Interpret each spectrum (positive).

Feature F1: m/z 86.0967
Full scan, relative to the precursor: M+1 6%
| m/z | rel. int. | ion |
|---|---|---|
| 56.0501 | 62 | C3H6N+ loss of C2H6 |
| 70.0656 | 20 |  |
| 71.0735 | 654 |  |
| 86.0967 | 999 | precursor |
Call: Ion formula probably C5H12N+. Eluted at 112 s. Collision energy 35.
Structure candidates, most likely first: n,n,n-trimethylethenaminium, C=C[N+](C)(C)C as [M]+: 17%; diethyl(methanidylidene)azanium, [CH-]=[N+](CC)CC as [M+H]+: 7%; N-ethenyl-N-methylethanamine, C=CN(C)CC as [M+H]+: 3%; something else: 73%

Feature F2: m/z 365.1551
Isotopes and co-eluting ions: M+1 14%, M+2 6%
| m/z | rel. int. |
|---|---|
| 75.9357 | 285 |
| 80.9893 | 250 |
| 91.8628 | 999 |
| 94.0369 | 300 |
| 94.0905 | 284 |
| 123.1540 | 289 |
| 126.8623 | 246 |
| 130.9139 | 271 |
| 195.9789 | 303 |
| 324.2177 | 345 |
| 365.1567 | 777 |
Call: Ion formula C14H30KO8+; adduct and structure open. This ion alone may not settle the call. Much of the strong signal is not assigned to this ion. Eluted at 112 s. Collision energy 35.

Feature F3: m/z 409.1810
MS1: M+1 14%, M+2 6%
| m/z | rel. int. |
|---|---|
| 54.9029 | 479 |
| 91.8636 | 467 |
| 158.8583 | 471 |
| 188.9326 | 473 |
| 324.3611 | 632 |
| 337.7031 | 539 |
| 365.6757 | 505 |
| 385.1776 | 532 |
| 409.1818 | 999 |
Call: Ion formula probably C16H34KO9+. This ion alone may not settle the call. Much of the strong signal is not assigned to this ion. Eluted at 112 s. Collision energy 35.

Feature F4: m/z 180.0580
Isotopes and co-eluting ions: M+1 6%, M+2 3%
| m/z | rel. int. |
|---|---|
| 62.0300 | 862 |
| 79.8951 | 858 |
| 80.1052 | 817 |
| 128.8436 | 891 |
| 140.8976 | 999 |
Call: Ion formula C8H10N3S+; adduct and structure open. This scan alone may not settle the call. Much of the strong signal is not assigned to this ion. Eluted at 112 s. Collision energy 35.

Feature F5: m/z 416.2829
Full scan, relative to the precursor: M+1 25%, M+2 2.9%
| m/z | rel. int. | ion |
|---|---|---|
| 73.0653 | 671 | C4H9O+ from *CCOCC |
| 89.0600 | 997 | C4H9O2+ |
| 91.8611 | 245 |  |
| 106.0208 | 107 |  |
| 114.0909 | 138 |  |
| 117.0908 | 999 | C6H13O2+ from *CCOCCOCC |
| 125.8947 | 91 |  |
| 133.0856 | 549 | C6H13O3+ |
| 158.9497 | 124 |  |
| 161.1166 | 207 | C8H17O3+ from *CCOCCOCCOCC |
| 177.1118 | 259 | C8H17O4+ |
| 211.9955 | 93 |  |
| 231.8336 | 107 |  |
| 324.1944 | 118 |  |
| 372.7914 | 117 |  |
| 381.4308 | 102 |  |
| 399.2562 | 348 |  |
| 416.2827 | 137 | precursor |
Call: Likely 3,6,9,12,15,18,21,24-octaoxahexacosan-1-ol, CCOCCOCCOCCOCCOCCOCCOCCOCCO (C18H38O9, [M+NH4]+). Eluted at 113 s. Collision energy 35.
Structure candidates for C18H38O9 [M+NH4]+, most likely first: 3,6,9,12,15,18,21,24-octaoxahexacosan-1-ol, CCOCCOCCOCCOCCOCCOCCOCCOCCO: 71%; something else: 29%

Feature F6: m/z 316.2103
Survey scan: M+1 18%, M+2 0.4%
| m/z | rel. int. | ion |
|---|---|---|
| 57.0705 | 40 |  |
| 81.0702 | 35 |  |
| 83.0859 | 31 |  |
| 84.0811 | 81 | C5H10N+ |
| 85.0652 | 113 | C5H9O+ |
| 91.8612 | 31 |  |
| 91.8643 | 23 |  |
| 99.0443 | 101 | C5H7O2+ |
| 102.0915 | 90 | C5H12NO+ |
| 115.0389 | 113 | C5H7O3+ |
| 123.1167 | 54 | C9H15+ |
| 144.0652 | 20 |  |
| 159.0648 | 283 | C7H11O4+ |
| 176.0913 | 289 | C7H14NO4+ |
| 216.1224 | 999 | C10H18NO4+ |
| 260.1485 | 25 |  |
| 316.2108 | 896 | precursor |
Call: [M+H]+ of C16H29NO5; best candidate, uncertain: COC(=O)CCC(=O)OCCN1C(C)(C)CC(O)CC1(C)C. Eluted at 116 s. Collision energy 35.
Structure candidates for C16H29NO5 [M+H]+, most likely first: COC(=O)CCC(=O)OCCN1C(C)(C)CC(O)CC1(C)C: 65%; C=C(CC(=O)OC)OOCCN1C(C)(C)CC(O)CC1(C)C: 6%; COC(=O)CCC(=O)OCCN1C(C)(C)CCC(O)C1(C)C: 3%; something else: 26%

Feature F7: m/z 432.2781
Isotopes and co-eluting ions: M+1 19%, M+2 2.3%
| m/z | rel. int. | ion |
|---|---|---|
| 87.0443 | 47 | C4H7O2+ |
| 89.0600 | 999 | C4H9O2+ from *CCOCCO |
| 119.0854 | 70 | C9H11+ |
| 130.0860 | 109 |  |
| 131.0696 | 29 |  |
| 133.0856 | 619 | C6H13O3+ from *CCOCCOCCO |
| 177.1116 | 229 | C8H17O4+ from *CCOCCOCCOCCO |
| 221.1374 | 53 | C10H21O5+ from *CCOCCOCCOCCOCCO |
| 283.1743 | 22 |  |
| 327.1996 | 33 |  |
| 371.2260 | 34 |  |
| 415.2523 | 359 |  |
| 432.2800 | 25 | precursor |
Call: Likely Nonaethylene glycol, OCCOCCOCCOCCOCCOCCOCCOCCOCCO (C18H38O10, [M+NH4]+). Likely class: Organooxygen compounds. Eluted at 116 s. Collision energy 35.
Structure candidates for C18H38O10 [M+NH4]+, most likely first: Nonaethylene glycol, OCCOCCOCCOCCOCCOCCOCCOCCOCCO: 88%; something else: 12%

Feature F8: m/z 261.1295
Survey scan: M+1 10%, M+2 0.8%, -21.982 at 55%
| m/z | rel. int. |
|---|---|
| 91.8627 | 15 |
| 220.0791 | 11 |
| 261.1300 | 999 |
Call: Ion formula C10H22NaO6+; adduct and structure open. This ion alone may not settle the call. Eluted at 116 s. Collision energy 35.

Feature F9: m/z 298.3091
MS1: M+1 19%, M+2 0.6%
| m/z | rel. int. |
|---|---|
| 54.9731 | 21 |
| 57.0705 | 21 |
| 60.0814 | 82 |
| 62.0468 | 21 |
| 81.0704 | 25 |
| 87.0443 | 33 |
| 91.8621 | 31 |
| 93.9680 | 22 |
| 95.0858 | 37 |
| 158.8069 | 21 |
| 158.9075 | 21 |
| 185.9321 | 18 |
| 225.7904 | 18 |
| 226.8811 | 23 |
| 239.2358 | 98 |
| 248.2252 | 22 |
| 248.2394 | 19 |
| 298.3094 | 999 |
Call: Ion formula probably C19H40NO+. Eluted at 119 s. Collision energy 35.

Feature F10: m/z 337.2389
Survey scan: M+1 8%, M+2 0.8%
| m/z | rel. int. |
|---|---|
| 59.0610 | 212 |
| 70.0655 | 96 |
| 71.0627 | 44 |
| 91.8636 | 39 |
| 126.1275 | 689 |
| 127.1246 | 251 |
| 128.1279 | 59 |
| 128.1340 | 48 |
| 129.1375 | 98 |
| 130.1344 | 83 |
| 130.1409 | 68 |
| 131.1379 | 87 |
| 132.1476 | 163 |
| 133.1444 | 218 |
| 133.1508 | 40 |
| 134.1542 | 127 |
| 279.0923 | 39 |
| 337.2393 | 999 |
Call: Low-mass fragments fit 133.1444 C5H17N4+, 126.1275 C8H16N+, 70.0655 C4H8N+. No confident formula. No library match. Eluted at 122 s. Collision energy 35.

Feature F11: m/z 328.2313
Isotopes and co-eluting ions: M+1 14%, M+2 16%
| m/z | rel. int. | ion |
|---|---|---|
| 62.0554 | 31 |  |
| 73.0653 | 292 | C4H9O+ |
| 89.0601 | 694 | C4H9O2+ |
| 91.8618 | 95 |  |
| 94.0655 | 44 |  |
| 114.0912 | 50 |  |
| 117.0910 | 452 | C6H13O2+ |
| 130.0861 | 83 |  |
| 133.0856 | 554 | C6H13O3+ |
| 161.1169 | 121 | C8H17O3+ |
| 166.0856 | 65 | C9H12NO2+ |
| 177.1115 | 234 | C8H17O4+ |
| 223.1534 | 32 |  |
| 236.0583 | 40 |  |
| 239.1483 | 45 | C10H23O6+ loss of C4H11NO |
| 283.1740 | 999 | C12H27O7+ loss of C2H7N |
| 311.2052 | 510 |  |
| 328.2330 | 146 | precursor |
Call: Likely formula C14H30O7 ([M+NH4]+, ion C14H34NO7+). Likely class: Organooxygen compounds. Eluted at 122 s. Collision energy 35.
Structure candidates for C14H30O7 [M+NH4]+, most likely first: CCOCCOCCOCCOCCOCCOCCO: 46%; something else: 54%

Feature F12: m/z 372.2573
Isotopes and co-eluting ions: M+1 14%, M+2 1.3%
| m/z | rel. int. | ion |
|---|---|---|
| 73.0652 | 518 | C4H9O+ from *CCOCC |
| 89.0600 | 999 | C4H9O2+ |
| 94.0339 | 125 |  |
| 117.0910 | 987 | C6H13O2+ from *CCOCCOCC |
| 130.0863 | 163 |  |
| 133.0855 | 859 | C6H13O3+ |
| 153.1605 | 103 |  |
| 157.8870 | 103 |  |
| 161.1168 | 269 | C8H17O3+ from *CCOCCOCCOCC |
| 177.1122 | 189 | C8H17O4+ |
| 247.9866 | 98 |  |
| 248.0420 | 110 |  |
| 324.0681 | 120 |  |
| 324.3562 | 105 |  |
| 327.2003 | 245 | C14H31O8+ loss of C2H7N |
| 344.7157 | 104 |  |
| 355.2318 | 508 | C16H35O8+ loss of NH3 |
| 368.4221 | 111 |  |
Call: Likely CCOCCOCCOCCOCCOCCOCCOCCO (C16H34O8, [M+NH4]+). Eluted at 123 s. Collision energy 35.
Structure candidates for C16H34O8 [M+NH4]+, most likely first: CCOCCOCCOCCOCCOCCOCCOCCO: 70%; something else: 30%

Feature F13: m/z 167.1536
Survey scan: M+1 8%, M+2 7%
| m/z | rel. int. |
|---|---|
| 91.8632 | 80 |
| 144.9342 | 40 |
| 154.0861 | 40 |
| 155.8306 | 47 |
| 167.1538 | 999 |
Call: Ion formula probably C10H19N2+. Eluted at 123 s. Collision energy 35.

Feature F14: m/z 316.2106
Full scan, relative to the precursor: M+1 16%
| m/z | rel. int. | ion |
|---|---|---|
| 57.0705 | 46 | C4H9+ |
| 62.0607 | 44 | C2H8NO+ |
| 67.0547 | 27 |  |
| 81.0702 | 85 | C6H9+ |
| 84.0811 | 161 | C5H10N+ |
| 85.0651 | 156 | C5H9O+ |
| 91.8632 | 56 |  |
| 99.0442 | 98 | C5H7O2+ |
| 102.0915 | 709 | C5H12NO+ |
| 111.8597 | 29 |  |
| 115.0389 | 149 | C5H7O3+ |
| 123.1167 | 193 | C9H15+ |
| 159.0647 | 248 | C7H11O4+ |
| 176.0913 | 220 | C7H14NO4+ |
| 216.1224 | 738 | C10H18NO4+ |
| 248.1967 | 27 |  |
| 248.2454 | 35 |  |
| 316.2108 | 999 | precursor |
Call: [M+H]+ of C16H29NO5; best candidate, uncertain: COC(=O)CCC(=O)OCCN1C(C)(C)CC(O)CC1(C)C. Likely class: Fatty Acyls. Eluted at 127 s. Collision energy 35.
Structure candidates for C16H29NO5 [M+H]+, most likely first: COC(=O)CCC(=O)OCCN1C(C)(C)CC(O)CC1(C)C: 60%; C=C(CC(=O)OC)OOCCN1C(C)(C)CC(O)CC1(C)C: 7%; COC(=O)CCC(=O)OCCN1C(C)(C)CCC(O)C1(C)C: 5%; something else: 28%

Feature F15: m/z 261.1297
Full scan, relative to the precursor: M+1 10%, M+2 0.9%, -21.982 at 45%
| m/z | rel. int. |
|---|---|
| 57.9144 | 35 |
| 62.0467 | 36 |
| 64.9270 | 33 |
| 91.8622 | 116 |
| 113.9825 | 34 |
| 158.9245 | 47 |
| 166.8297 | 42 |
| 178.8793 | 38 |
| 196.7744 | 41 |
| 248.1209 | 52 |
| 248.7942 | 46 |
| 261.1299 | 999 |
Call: Ion formula C10H22NaO6+; adduct and structure open. This ion alone may not settle the call. Eluted at 129 s. Collision energy 35.

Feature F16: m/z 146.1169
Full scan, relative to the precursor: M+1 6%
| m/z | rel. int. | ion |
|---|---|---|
| 53.9328 | 27 |  |
| 60.0813 | 38 |  |
| 60.9825 | 28 |  |
| 87.0443 | 999 | C4H7O2+ loss of C3H9N |
| 91.8630 | 179 |  |
| 94.0962 | 35 |  |
| 126.1263 | 35 |  |
| 130.9683 | 43 |  |
| 146.1170 | 147 | precursor |
Call: [M]+ of C7H16NO2; best candidate, uncertain: Acetylcholine, CC(=O)OCC[N+](C)(C)C. Likely class: Organonitrogen compounds. This scan alone may not settle the call. Eluted at 131 s. Collision energy 35.
Structure candidates for C7H16NO2 [M]+, most likely first: Acetylcholine, CC(=O)OCC[N+](C)(C)C: 66%; Deoxycarnitine, C[N+](C)(C)CCCC(=O)O: 5%; something else: 29%

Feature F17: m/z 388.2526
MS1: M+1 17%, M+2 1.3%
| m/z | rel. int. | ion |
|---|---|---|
| 58.0658 | 53 |  |
| 81.0444 | 31 |  |
| 87.0444 | 31 |  |
| 89.0600 | 999 | C4H9O2+ from *CCOCCO |
| 91.0546 | 138 | C7H7+ |
| 91.8626 | 83 |  |
| 130.0859 | 133 |  |
| 133.0855 | 504 | C6H13O3+ from *CCOCCOCCO |
| 177.1115 | 223 | C8H17O4+ from *CCOCCOCCOCCO |
| 184.1693 | 31 |  |
| 196.1318 | 28 |  |
| 196.2152 | 31 |  |
| 248.2525 | 33 |  |
| 283.1743 | 40 | C12H27O7+ from *OCCOCCOCCOCCOCCOCCO |
| 289.8410 | 29 |  |
| 296.3308 | 36 |  |
| 327.2005 | 36 |  |
| 371.2260 | 387 |  |
Call: Likely Octaethylene glycol, OCCOCCOCCOCCOCCOCCOCCOCCO (C16H34O9, [M+NH4]+). Likely class: Organooxygen compounds. Eluted at 132 s. Collision energy 35.
Structure candidates for C16H34O9 [M+NH4]+, most likely first: Octaethylene glycol, OCCOCCOCCOCCOCCOCCOCCOCCO: 89%; something else: 11%

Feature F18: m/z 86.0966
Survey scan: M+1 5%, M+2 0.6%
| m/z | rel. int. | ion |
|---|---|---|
| 56.0501 | 46 | C3H6N+ loss of C2H6 |
| 70.0656 | 13 |  |
| 71.0735 | 639 |  |
| 86.0967 | 999 | precursor |
Call: Ion formula probably C5H12N+. Eluted at 133 s. Collision energy 35.
Structure candidates, most likely first: n,n,n-trimethylethenaminium, C=C[N+](C)(C)C as [M]+: 17%; diethyl(methanidylidene)azanium, [CH-]=[N+](CC)CC as [M+H]+: 7%; N-ethenyl-N-methylethanamine, C=CN(C)CC as [M+H]+: 3%; something else: 73%

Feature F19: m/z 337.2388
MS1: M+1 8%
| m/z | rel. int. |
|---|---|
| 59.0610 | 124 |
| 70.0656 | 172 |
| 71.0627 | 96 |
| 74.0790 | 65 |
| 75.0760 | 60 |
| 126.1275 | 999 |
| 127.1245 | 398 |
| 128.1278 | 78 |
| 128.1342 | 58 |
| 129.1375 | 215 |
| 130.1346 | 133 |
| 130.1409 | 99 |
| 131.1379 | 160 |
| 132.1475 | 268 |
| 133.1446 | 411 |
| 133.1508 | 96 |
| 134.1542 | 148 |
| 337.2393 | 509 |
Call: Low-mass fragments fit 133.1446 C5H17N4+, 126.1275 C8H16N+. No confident formula. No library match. Eluted at 133 s. Collision energy 35.

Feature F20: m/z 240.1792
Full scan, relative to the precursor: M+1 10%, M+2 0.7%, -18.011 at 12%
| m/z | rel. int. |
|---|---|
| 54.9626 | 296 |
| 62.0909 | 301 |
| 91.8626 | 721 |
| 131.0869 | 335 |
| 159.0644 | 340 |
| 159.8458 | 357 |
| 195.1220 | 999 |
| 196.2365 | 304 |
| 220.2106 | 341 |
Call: Ion formula C10H26NO5+; adduct and structure open. This scan alone may not settle the call. Much of the strong signal is not assigned to this ion. Eluted at 136 s. Collision energy 35.

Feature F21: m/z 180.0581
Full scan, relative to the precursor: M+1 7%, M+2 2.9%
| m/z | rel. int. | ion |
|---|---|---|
| 91.8628 | 100 |  |
| 150.0546 | 49 |  |
| 163.0319 | 999 | C8H7N2S+ loss of NH3 |
| 180.0583 | 96 | precursor |
Call: Likely formula C8H9N3S ([M+H]+, ion C8H10N3S+). Eluted at 136 s. Collision energy 35.

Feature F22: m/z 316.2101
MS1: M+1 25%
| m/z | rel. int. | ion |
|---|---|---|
| 62.0606 | 52 | C2H8NO+ |
| 81.0703 | 94 | C6H9+ |
| 84.0811 | 71 | C5H10N+ |
| 85.0650 | 28 |  |
| 91.8624 | 31 |  |
| 99.0442 | 32 |  |
| 102.0915 | 999 | C5H12NO+ |
| 115.0389 | 78 | C5H7O3+ |
| 123.1166 | 202 | C9H15+ |
| 128.1066 | 47 | C7H14NO+ |
| 159.0649 | 85 | C7H11O4+ |
| 176.0913 | 64 | C7H14NO4+ |
| 216.1224 | 233 | C10H18NO4+ |
| 316.2108 | 675 | precursor |
Call: Tentatively COC(=O)CCC(=O)OCCN1C(C)(C)CC(O)CC1(C)C or a related isomer (C16H29NO5, [M+H]+). Eluted at 137 s. Collision energy 35.
Structure candidates for C16H29NO5 [M+H]+, most likely first: COC(=O)CCC(=O)OCCN1C(C)(C)CC(O)CC1(C)C: 16%; C=C(CC(=O)OC)OOCCN1C(C)(C)CC(O)CC1(C)C: 6%; COC(=O)CCC(=O)OCCN1C(C)(C)CCC(O)C1(C)C: 5%; COC(=O)CCC(=O)OC1CC(C)(C)N(CCO)C(C)(C)C1 (in silico): 3%; something else: 70%

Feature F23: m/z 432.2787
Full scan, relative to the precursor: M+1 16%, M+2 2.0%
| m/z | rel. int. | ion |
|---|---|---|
| 87.0443 | 69 | C4H7O2+ |
| 89.0600 | 999 | C4H9O2+ from *CCOCCO |
| 90.0494 | 26 |  |
| 91.8618 | 61 |  |
| 130.0859 | 135 |  |
| 131.0699 | 26 |  |
| 133.0856 | 609 | C6H13O3+ from *CCOCCOCCO |
| 177.1116 | 253 | C8H17O4+ from *CCOCCOCCOCCO |
| 208.8225 | 26 |  |
| 221.1377 | 58 | C10H21O5+ from *CCOCCOCCOCCOCCO |
| 239.1484 | 25 |  |
| 248.3137 | 25 |  |
| 299.1960 | 29 |  |
| 301.0987 | 26 |  |
| 324.3654 | 29 |  |
| 327.2008 | 26 |  |
| 371.2255 | 51 |  |
| 415.2520 | 336 |  |
Call: Likely Nonaethylene glycol, OCCOCCOCCOCCOCCOCCOCCOCCOCCO (C18H38O10, [M+NH4]+). Eluted at 138 s. Collision energy 35.
Structure candidates for C18H38O10 [M+NH4]+, most likely first: Nonaethylene glycol, OCCOCCOCCOCCOCCOCCOCCOCCOCCO: 86%; something else: 14%

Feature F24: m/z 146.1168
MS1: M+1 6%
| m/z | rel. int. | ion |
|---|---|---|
| 53.0361 | 30 |  |
| 60.0814 | 64 | C3H10N+ loss of C4H6O2 |
| 62.0121 | 33 |  |
| 87.0444 | 999 | C4H7O2+ loss of C3H9N |
| 91.8613 | 86 |  |
| 91.8640 | 75 |  |
| 122.9473 | 43 |  |
| 140.8425 | 50 |  |
| 146.1171 | 196 | precursor |
Call: [M]+ of C7H16NO2; best candidate, uncertain: Acetylcholine, CC(=O)OCC[N+](C)(C)C. This scan alone may not settle the call. Eluted at 142 s. Collision energy 35.
Structure candidates for C7H16NO2 [M]+, most likely first: Acetylcholine, CC(=O)OCC[N+](C)(C)C: 66%; Deoxycarnitine, C[N+](C)(C)CCCC(=O)O: 5%; something else: 29%

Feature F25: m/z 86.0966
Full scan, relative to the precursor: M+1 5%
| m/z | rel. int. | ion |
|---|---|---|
| 56.0501 | 59 | C3H6N+ loss of C2H6 |
| 70.0656 | 15 |  |
| 71.0735 | 585 |  |
| 86.0967 | 999 | precursor |
Call: Ion formula probably C5H12N+. Eluted at 144 s. Collision energy 35.
Structure candidates, most likely first: n,n,n-trimethylethenaminium, C=C[N+](C)(C)C as [M]+: 17%; diethyl(methanidylidene)azanium, [CH-]=[N+](CC)CC as [M+H]+: 7%; N-ethenyl-N-methylethanamine, C=CN(C)CC as [M+H]+: 3%; something else: 73%

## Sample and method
Acquired on: Thermo Q Exactive Orbitrap
Run type: pooled QC
Run details: material: Eye tissue; chromatography: HILIC; Thermo Accucore Amide HILIC (150 x 2.1mm, 2.6um)
Study: Metabolomic analysis of Axon Regeneration in Xenopus laevis Retina
